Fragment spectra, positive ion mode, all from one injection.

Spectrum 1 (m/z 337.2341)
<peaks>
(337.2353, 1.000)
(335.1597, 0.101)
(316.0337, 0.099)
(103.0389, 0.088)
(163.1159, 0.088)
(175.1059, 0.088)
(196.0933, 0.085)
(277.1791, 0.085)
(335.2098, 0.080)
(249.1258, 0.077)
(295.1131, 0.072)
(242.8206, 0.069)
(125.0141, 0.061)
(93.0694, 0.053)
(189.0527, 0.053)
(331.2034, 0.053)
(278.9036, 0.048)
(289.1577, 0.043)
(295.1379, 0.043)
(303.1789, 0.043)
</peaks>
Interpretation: Ion formula probably C18H34NaO4+. A better scan would help confirm this. Observed at 332 s.

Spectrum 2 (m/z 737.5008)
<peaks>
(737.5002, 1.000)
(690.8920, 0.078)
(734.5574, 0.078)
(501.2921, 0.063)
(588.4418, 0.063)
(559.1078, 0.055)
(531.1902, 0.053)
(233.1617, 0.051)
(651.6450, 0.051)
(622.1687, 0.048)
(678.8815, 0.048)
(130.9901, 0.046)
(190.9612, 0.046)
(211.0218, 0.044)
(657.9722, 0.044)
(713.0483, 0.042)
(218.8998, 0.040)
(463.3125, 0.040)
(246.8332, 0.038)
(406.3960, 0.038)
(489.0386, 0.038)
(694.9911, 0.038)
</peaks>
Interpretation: Ion formula C36H74NaO13+; adduct and structure open. Another ion of the same compound would help confirm this. Observed at 334 s.

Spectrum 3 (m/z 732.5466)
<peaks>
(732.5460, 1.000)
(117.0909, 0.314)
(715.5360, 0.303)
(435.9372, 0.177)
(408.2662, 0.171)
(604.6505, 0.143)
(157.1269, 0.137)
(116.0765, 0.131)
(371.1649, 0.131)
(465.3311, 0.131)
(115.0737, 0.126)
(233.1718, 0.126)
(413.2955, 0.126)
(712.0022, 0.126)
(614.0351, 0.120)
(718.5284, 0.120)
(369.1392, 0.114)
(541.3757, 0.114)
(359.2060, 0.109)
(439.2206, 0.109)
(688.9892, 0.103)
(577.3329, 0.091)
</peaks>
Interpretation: Ion formula probably C36H78NO13+. A better scan would help confirm this. Observed at 338 s.

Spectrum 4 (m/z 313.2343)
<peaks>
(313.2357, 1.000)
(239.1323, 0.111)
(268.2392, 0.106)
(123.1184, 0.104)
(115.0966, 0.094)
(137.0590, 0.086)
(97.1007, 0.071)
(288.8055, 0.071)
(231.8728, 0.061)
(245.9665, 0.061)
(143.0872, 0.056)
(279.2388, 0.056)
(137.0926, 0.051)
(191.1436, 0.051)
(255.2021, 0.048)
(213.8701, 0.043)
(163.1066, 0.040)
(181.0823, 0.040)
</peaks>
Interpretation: Ion formula probably C16H34NaO4+. Another ion of the same compound would help confirm this. Observed at 340 s.

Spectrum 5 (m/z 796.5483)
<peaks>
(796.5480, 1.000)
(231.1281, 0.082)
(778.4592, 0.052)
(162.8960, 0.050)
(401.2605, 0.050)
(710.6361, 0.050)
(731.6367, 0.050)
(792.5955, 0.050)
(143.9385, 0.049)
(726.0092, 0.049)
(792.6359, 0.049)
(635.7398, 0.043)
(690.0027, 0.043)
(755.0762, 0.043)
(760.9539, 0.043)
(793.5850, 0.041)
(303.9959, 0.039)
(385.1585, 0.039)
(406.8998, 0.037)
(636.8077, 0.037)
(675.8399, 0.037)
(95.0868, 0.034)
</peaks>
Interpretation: Ion formula probably C42H80NNaO9P+. Another ion of the same compound would help confirm this. Observed at 352 s.

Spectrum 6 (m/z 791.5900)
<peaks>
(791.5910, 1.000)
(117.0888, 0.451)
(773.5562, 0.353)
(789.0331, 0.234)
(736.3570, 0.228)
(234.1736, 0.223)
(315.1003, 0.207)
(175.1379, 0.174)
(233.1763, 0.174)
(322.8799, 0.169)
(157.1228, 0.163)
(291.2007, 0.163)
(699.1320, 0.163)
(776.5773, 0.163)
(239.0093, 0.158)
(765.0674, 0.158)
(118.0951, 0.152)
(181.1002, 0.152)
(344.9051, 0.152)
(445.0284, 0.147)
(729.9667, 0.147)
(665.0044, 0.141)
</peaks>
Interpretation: Ion formula probably C42H84N2O9P+. A better scan would help confirm this. Observed at 353 s.

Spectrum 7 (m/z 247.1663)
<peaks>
(124.0875, 1.000) <C6H10N3+>
(203.1386, 0.160)
(189.1118, 0.140)
(247.1689, 0.132) <C12H19N6+ (precursor)>
(149.0853, 0.107)
(148.0820, 0.061)
(214.8680, 0.061)
(206.0981, 0.056)
(178.0899, 0.053)
(165.1104, 0.051)
(207.1345, 0.051) <C9H15N6+ (loss of C3H4)>
(123.0871, 0.046)
</peaks>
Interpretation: Ion formula probably C12H19N6+. A better scan would help confirm this. Observed at 363 s.

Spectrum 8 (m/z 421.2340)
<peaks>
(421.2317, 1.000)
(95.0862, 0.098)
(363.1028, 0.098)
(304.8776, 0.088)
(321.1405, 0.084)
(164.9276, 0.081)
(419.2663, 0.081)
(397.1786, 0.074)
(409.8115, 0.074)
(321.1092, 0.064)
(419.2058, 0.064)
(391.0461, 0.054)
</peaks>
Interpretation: Ion formula C18H39NaO7P+; adduct and structure open. A better scan would help confirm this. Observed at 370 s.

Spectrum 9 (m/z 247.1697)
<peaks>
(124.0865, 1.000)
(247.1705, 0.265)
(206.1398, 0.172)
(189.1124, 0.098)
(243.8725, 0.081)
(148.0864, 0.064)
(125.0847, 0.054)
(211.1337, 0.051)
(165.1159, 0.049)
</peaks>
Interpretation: Ion formula probably C16H23O2+. A better scan would help confirm this. Some main peaks are unassigned, so the spectrum may be mixed. Observed at 370 s.

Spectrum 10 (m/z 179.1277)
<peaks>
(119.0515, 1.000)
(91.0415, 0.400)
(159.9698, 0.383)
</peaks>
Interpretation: Ion formula probably C8H19O4+. Observed at 374 s.

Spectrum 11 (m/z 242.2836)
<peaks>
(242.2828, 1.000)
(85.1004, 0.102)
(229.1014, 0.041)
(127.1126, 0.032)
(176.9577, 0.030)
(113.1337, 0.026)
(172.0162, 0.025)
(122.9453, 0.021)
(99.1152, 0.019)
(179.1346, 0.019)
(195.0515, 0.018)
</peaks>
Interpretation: Ion formula C16H36N+; adduct and structure open. Observed at 376 s.

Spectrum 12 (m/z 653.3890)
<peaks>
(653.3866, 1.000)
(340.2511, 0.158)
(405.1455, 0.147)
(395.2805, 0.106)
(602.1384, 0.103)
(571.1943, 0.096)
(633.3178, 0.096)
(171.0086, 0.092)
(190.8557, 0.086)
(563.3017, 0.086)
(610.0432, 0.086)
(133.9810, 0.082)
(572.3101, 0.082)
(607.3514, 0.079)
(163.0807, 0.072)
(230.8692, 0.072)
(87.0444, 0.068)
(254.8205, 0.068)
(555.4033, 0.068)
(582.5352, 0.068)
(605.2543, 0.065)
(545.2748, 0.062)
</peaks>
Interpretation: Ion formula probably C33H58NaO11+. Another ion of the same compound would help confirm this. Observed at 384 s.

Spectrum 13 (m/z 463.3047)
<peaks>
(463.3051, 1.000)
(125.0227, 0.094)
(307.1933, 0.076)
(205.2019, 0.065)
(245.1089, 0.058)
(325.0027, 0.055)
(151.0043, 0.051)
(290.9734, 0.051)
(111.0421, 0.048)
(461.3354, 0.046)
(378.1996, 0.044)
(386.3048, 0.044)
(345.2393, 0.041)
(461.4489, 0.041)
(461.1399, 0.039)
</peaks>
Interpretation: Ion formula probably C25H44NaO6+. Another ion of the same compound would help confirm this. Observed at 387 s.

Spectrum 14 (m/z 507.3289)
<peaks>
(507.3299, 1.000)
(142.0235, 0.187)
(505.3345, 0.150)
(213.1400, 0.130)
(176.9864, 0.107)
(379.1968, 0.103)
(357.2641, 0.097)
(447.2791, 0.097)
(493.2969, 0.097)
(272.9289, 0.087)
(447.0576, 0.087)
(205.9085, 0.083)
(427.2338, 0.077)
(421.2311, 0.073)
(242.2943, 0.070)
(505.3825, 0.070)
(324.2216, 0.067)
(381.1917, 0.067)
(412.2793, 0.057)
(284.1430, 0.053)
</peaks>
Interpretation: Ion formula C27H48NaO7+; adduct and structure open. A better scan would help confirm this. Observed at 387 s.

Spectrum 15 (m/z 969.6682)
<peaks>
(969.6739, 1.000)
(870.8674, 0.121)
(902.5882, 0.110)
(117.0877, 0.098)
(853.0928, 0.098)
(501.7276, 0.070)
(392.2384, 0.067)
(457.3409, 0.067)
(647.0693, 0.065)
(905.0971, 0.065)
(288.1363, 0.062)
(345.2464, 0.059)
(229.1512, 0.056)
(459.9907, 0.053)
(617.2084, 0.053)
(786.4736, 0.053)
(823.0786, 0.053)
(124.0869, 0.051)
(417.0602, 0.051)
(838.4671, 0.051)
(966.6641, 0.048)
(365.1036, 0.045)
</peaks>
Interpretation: Ion formula probably C48H98NaO17+. Another ion of the same compound would help confirm this. Observed at 397 s.

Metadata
MS platform: maXis
Study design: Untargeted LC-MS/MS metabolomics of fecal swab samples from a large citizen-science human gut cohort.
Run details: run type: blank
Project: AmericanGut3K dataset
